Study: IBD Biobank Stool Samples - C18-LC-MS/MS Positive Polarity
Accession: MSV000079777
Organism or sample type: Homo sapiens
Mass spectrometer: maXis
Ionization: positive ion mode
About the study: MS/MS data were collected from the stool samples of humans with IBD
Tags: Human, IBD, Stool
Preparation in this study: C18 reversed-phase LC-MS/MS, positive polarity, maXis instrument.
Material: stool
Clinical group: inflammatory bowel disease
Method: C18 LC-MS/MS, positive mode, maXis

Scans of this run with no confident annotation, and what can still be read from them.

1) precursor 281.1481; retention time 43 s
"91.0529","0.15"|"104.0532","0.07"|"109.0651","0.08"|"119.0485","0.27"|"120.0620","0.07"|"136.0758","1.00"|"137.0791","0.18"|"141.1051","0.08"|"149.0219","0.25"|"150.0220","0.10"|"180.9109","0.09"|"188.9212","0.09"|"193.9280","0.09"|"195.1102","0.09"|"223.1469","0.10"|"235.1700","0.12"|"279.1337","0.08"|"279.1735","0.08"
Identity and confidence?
Tentatively Tyrosyl-Valine, CC(C)C(NC(=O)C(N)Cc1ccc(O)cc1)C(=O)O or a related isomer (C14H20N2O4, [M+H]+). Confidence 0.61.
Assigned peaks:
  109.0651 C7H9O+
  119.0485 C8H7O+
  136.0758 C8H10NO+

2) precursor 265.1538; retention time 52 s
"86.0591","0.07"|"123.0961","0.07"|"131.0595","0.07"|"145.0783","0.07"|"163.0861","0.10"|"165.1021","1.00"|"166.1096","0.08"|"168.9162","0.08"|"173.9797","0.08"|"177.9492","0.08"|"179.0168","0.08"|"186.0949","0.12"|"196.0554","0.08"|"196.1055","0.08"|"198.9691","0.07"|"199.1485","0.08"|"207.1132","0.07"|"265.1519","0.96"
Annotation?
Small ions: 131.0595 C8H7N2+, 86.0591 C4H8NO+. Candidate ion formulas, none certain: C14H21N2O3+ (42% of fragment height). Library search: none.

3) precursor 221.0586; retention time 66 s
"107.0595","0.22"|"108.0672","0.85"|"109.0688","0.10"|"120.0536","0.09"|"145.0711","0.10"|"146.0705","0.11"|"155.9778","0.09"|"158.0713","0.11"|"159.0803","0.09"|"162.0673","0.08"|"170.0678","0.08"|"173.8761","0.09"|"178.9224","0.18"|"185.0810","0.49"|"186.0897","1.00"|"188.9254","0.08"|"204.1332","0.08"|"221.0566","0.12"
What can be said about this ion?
Likely formula C10H9ClN4 ([M+H]+, ion C10H10ClN4+). Confidence 0.78.
Possible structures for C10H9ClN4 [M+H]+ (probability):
  0.20 Cc1cc2cc3n(c2nn1)N=C(Cl)CC3
  0.04 4-(chloromethyl)-2-(4-methylpyrimidin-5-yl)pyrimidine, Cc1ncncc1-c1nccc(CCl)n1
  0.76 something else
Assigned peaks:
  107.0595 C6H7N2+
  108.0672 C6H8N2+•
  146.0705 C8H8N3+
  158.0713 C9H8N3+
  185.0810 C10H9N4+
  186.0897 C10H10N4+•
  221.0566 C10H10ClN4+ precursor

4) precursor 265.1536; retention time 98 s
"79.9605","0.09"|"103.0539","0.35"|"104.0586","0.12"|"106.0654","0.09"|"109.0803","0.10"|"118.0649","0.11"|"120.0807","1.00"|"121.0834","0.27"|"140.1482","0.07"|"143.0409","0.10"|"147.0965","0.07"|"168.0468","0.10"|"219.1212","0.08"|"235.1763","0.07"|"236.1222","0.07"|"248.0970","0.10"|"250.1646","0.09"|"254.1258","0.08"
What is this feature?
Likely formula C14H20N2O3 ([M+H]+, ion C14H21N2O3+). Confidence 0.80.
Possible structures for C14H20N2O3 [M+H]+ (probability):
  0.16 Phenylalanylvaline, CC(C)C(NC(=O)C(N)Cc1ccccc1)C(=O)O
  0.84 something else
Assigned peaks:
  103.0539 C8H7+
  106.0654 C7H8N+
  118.0649 C8H8N+
  120.0807 C8H10N+

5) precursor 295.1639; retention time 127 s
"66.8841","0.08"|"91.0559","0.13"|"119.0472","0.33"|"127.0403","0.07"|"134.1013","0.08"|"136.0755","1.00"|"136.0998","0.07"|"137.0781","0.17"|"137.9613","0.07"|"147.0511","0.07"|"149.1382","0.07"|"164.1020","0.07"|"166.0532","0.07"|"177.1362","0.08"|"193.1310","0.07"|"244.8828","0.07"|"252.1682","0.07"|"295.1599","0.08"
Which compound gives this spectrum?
Likely formula C15H22N2O4 ([M+H]+, ion C15H23N2O4+). Class: Carboxylic acids and derivatives. Confidence 0.84.
Assigned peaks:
  136.0755 C8H10NO+

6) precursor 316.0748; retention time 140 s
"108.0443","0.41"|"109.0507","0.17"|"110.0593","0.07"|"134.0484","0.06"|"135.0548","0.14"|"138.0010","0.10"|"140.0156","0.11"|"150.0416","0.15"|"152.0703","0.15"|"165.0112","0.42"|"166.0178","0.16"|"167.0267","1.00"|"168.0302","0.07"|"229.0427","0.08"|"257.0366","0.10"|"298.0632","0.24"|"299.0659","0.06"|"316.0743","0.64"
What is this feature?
Likely formula C15H13N3O3S ([M+H]+, ion C15H14N3O3S+). Confidence 0.83.
Assigned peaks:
  108.0443 C6H6NO+
  110.0593 C6H8NO+
  135.0548 C7H7N2O+
  138.0010 C6H4NOS+
  140.0156 C6H6NOS+
  150.0416 C7H6N2O2+•
  152.0703 C8H10NO2+
  165.0112 C7H5N2OS+
  167.0267 C7H7N2OS+
  229.0427 C12H9N2OS+
  257.0366 C13H9N2O2S+
  298.0632 C15H12N3O2S+
  316.0743 C15H14N3O3S+ precursor

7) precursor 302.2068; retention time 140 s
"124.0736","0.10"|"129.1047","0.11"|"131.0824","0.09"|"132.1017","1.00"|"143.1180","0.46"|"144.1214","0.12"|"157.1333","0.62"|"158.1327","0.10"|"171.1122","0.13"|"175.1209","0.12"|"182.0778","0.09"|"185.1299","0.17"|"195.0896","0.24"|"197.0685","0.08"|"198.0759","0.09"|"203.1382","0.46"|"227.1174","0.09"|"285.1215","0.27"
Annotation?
Ion formula probably C14H28N3O4+. Confidence 0.77.
Possible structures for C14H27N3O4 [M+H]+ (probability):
  0.08 CC(C)CC(N)C(=O)NCC(=O)NC(CC(C)C)C(=O)O
  0.06 Val-Ala-Ile, CCC(C)C(NC(=O)C(C)NC(=O)C(N)C(C)C)C(=O)O
  0.05 Val-Ala-Leu, CC(C)CC(NC(=O)C(C)NC(=O)C(N)C(C)C)C(=O)O
  0.04 Gly-Leu-Ile, CCC(C)C(NC(=O)C(CC(C)C)NC(=O)CN)C(=O)O
  0.04 Gly-Ile-Leu, CCC(C)C(NC(=O)CN)C(=O)NC(CC(C)C)C(=O)O
  0.73 something else
Assigned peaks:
  132.1017 C6H14NO2+
  143.1180 C7H15N2O+
  157.1333 C8H17N2O+
  171.1122 C8H15N2O2+
  203.1382 C9H19N2O3+

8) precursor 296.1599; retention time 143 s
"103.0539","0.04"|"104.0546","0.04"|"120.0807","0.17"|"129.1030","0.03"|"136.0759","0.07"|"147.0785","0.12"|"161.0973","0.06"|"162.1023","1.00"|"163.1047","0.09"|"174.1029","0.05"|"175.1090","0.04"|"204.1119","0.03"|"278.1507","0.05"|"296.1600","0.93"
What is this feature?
Likely formula C14H21N3O4 ([M+H]+, ion C14H22N3O4+). Confidence 0.74.
Possible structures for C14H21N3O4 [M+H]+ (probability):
  0.19 Cc1cc2nc(N)n(CC(O)C(O)C(O)CO)c2cc1C (in silico)
  0.81 something else
Assigned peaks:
  120.0807 C8H10N+
  136.0759 C8H10NO+
  147.0785 C8H9N3+•
  162.1023 C9H12N3+
  174.1029 C10H12N3+
  278.1507 C14H20N3O3+
  296.1600 C14H22N3O4+ precursor

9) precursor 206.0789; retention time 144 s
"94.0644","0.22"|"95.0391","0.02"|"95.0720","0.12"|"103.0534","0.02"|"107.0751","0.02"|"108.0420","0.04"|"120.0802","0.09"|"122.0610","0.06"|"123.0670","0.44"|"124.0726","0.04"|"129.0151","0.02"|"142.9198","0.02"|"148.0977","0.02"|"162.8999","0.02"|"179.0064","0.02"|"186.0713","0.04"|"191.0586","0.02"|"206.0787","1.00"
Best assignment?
Small ions: 120.0802 C8H10N+, 94.0644 C6H8N+. No formula scored well. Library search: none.

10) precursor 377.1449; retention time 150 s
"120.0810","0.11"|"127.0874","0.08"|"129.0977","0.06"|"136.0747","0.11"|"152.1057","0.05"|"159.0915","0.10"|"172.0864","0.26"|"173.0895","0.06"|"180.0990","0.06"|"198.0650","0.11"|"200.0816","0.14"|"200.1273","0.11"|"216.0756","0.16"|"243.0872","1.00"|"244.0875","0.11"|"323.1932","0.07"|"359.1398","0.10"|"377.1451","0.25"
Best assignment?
[M+H]+ of C17H20N4O6; best candidate, uncertain: Riboflavin, Cc1cc2nc3c(=O)[nH]c(=O)nc-3n(CC(O)C(O)C(O)CO)c2cc1C. Confidence 0.69.
Possible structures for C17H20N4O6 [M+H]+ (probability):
  0.69 Riboflavin, Cc1cc2nc3c(=O)[nH]c(=O)nc-3n(CC(O)C(O)C(O)CO)c2cc1C
  0.08 Cc1cc2nc(-c3nnco3)c(=O)n(CC(O)C(O)C(O)CO)c2cc1C
  0.07 Cc1cc2nc3[nH]c(=O)n(CC(O)C(O)C(O)CO)c(=O)c3nc2cc1C
  0.04 Cc1cccc2c1nc1c(=O)n(C)c(=O)nc-1n2CC(O)C(O)C(O)CO
  0.12 something else
Assigned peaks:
  120.0810 C8H10N+
  136.0747 C8H10NO+
  159.0915 C10H11N2+
  172.0864 C10H10N3+
  198.0650 C11H8N3O+
  200.0816 C11H10N3O+
  216.0756 C11H10N3O2+
  377.1451 C17H21N4O6+ precursor

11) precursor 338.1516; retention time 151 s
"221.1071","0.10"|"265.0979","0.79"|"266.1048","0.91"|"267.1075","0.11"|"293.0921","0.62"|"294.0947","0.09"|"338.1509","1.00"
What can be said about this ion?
Likely Zolpidem carboxylic acid, Cc1ccc2nc(-c3ccc(C(=O)O)cc3)c(CC(=O)N(C)C)n2c1 (C19H19N3O3, [M+H]+). Class: Azoles. Confidence 0.86.
Possible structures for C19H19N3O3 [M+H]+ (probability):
  0.86 Zolpidem carboxylic acid, Cc1ccc2nc(-c3ccc(C(=O)O)cc3)c(CC(=O)N(C)C)n2c1
  0.09 Cc1ccc(-c2nc3ccc(C(=O)O)cn3c2CC(=O)N(C)C)cc1
  0.05 something else
Assigned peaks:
  221.1071 C15H13N2+
  265.0979 C16H13N2O2+ (piece *Cc1c(-c2ccc(C(=O)O)cc2)nc2ccc(C)cn12)
  266.1048 C16H14N2O2+•
  293.0921 C17H13N2O3+
  338.1509 C19H20N3O3+ precursor

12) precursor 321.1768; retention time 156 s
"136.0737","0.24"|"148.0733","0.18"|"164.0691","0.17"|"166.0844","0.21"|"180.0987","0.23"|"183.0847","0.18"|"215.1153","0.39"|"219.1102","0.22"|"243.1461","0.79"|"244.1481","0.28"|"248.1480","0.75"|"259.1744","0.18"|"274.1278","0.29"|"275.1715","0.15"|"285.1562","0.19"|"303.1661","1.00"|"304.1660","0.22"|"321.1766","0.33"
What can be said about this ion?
Precursor loses H2O to 303.1661, 2 H2O to 285.1562, CH2O2 to 275.1715. Candidate ion formulas, none certain: C12H25N4O6+ (87% of fragment height). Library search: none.

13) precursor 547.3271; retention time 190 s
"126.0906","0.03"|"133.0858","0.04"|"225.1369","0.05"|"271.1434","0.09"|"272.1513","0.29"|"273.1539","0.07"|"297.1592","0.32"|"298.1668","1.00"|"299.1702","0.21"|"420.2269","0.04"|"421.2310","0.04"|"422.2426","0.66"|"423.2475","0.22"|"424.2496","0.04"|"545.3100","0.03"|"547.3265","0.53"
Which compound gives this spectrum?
Ion formula probably C32H43N4O4+. A better scan would help confirm this. Confidence 0.67.
Assigned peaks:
  225.1369 C15H17N2+
  271.1434 C16H19N2O2+
  272.1513 C16H20N2O2+•
  297.1592 C18H21N2O2+
  298.1668 C18H22N2O2+•
  420.2269 C25H30N3O3+
  422.2426 C25H32N3O3+
  547.3265 C32H43N4O4+ precursor

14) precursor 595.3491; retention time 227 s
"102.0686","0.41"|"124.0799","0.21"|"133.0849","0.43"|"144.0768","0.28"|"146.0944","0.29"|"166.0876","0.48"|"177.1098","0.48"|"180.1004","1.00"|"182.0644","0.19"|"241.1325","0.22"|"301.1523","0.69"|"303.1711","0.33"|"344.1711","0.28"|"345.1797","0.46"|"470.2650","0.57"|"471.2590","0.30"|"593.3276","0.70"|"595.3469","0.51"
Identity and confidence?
No formula scored well. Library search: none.

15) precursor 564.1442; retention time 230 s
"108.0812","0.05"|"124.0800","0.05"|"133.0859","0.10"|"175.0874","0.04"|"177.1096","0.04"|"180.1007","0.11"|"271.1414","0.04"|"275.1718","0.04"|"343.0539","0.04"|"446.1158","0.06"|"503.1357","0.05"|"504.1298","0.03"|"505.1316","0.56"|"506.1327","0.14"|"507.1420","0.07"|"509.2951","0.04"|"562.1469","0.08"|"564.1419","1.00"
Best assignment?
Small ions: 133.0859 C6H13O3+, 108.0812 C7H10N+. No formula scored well. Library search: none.

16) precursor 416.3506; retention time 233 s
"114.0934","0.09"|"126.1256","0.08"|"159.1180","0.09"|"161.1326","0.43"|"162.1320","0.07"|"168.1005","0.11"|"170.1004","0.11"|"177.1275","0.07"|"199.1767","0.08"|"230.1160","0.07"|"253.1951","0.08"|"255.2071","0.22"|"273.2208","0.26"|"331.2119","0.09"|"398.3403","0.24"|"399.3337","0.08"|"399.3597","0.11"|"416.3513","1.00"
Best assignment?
[M+H]+ of C27H45NO2; best candidate, uncertain: Tomatidine, CC1CCC2(NC1)OC1CC3C4CCC5CC(O)CCC5(C)C4CCC3(C)C1C2C.

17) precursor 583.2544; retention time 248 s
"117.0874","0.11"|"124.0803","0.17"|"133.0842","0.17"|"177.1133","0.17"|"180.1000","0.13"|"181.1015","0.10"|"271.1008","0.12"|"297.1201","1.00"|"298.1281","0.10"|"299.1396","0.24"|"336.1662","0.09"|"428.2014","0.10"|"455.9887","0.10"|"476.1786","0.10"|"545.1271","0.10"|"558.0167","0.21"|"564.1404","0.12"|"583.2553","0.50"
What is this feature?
Ion formula probably C33H35N4O6+. Confidence 0.54.
Assigned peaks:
  180.1000 C8H12N4O+•
  181.1015 C14H13+
  298.1281 C14H20NO6+
  299.1396 C17H19N2O3+
  428.2014 C31H26NO+
  476.1786 C26H26N3O6+
  583.2553 C33H35N4O6+ precursor

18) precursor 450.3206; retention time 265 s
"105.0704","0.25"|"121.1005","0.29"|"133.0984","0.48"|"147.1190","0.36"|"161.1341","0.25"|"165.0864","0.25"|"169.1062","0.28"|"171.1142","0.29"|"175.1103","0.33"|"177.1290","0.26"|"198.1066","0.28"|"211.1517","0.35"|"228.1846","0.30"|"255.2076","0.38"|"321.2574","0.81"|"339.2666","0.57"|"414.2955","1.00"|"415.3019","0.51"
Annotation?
The ion is C26H44NO5+. Much of the strong signal is not assigned to this ion.

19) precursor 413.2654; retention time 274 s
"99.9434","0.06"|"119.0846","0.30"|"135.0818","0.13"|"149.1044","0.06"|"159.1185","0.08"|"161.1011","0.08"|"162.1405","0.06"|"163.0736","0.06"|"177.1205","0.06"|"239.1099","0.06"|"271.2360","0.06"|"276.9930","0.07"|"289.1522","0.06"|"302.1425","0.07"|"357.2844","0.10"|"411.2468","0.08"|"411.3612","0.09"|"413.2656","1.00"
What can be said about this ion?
Ion formula probably C24H38NaO4+. A better scan would help confirm this.

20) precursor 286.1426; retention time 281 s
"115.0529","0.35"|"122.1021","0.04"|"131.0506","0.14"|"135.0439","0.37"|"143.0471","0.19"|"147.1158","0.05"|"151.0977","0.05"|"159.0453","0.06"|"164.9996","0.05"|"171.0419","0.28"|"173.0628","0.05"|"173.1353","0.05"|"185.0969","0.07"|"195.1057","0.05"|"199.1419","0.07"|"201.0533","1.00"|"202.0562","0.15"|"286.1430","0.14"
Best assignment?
The ion is C17H20NO3+. A better scan would help confirm this. Confidence 0.97.
Assigned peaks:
  135.0439 C8H7O2+
  147.1158 C11H15+
  201.0533 C12H9O3+
  286.1430 C17H20NO3+ precursor

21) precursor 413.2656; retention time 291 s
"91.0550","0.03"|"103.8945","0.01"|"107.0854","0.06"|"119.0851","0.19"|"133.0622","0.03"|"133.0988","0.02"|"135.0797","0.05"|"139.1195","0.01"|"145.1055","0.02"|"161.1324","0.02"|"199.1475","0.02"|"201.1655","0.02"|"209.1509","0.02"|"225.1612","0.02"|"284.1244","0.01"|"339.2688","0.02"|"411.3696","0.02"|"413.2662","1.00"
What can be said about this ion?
Ion formula probably C24H38NaO4+. Confidence 0.62.
Assigned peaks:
  91.0550 C7H7+
  107.0854 C8H11+
  119.0851 C9H11+
  133.0622 C7H10NaO+
  135.0797 C9H11O+
  161.1324 C12H17+
  199.1475 C15H19+
  209.1509 C11H22NaO2+
  339.2688 C24H35O+
  413.2662 C24H38NaO4+ precursor

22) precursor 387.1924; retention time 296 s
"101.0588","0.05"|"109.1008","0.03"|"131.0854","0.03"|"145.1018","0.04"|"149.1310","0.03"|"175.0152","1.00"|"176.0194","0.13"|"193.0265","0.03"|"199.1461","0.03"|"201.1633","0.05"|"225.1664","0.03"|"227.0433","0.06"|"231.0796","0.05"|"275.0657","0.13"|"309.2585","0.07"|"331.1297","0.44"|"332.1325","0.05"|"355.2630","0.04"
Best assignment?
Ion formula probably C19H32O6P+. Confidence 0.66.
Possible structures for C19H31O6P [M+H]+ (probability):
  0.18 CC(C)(C)c1ccc(OP2(=O)OCC(CO)(CO)CO2)c(C(C)(C)C)c1 (in silico)
  0.82 something else
Assigned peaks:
  101.0588 C5H9O2+
  175.0152 C6H8O4P+
  201.1633 C15H21+
  275.0657 C11H16O6P+
  331.1297 C15H24O6P+

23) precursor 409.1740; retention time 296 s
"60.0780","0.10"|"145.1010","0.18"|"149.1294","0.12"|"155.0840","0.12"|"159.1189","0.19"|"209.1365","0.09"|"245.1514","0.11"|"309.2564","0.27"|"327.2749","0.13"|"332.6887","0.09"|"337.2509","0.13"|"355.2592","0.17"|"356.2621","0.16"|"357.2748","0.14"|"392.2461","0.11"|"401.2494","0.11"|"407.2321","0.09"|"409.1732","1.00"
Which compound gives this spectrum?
Ion formula probably C21H26N2NaO5+. Another ion of the same compound would help confirm this.

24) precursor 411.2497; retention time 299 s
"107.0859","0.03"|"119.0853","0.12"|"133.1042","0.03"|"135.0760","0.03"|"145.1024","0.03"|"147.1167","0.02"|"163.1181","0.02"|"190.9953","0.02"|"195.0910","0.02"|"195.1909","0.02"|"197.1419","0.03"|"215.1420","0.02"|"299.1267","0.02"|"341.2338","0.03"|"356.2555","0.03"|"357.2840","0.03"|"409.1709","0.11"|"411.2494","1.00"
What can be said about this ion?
Ion formula probably C24H36NaO4+.

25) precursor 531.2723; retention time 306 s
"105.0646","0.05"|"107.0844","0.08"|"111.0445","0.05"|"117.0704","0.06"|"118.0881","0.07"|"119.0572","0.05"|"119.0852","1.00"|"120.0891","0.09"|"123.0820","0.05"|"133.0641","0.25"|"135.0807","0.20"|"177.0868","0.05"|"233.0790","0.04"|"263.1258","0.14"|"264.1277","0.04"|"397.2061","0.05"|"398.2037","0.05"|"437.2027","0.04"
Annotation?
Small ions: 135.0807 C9H11O+, 119.0852 C9H11+, 117.0704 C9H9+, 111.0445 C6H7O2+, 107.0844 C8H11+. No formula scored well. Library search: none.
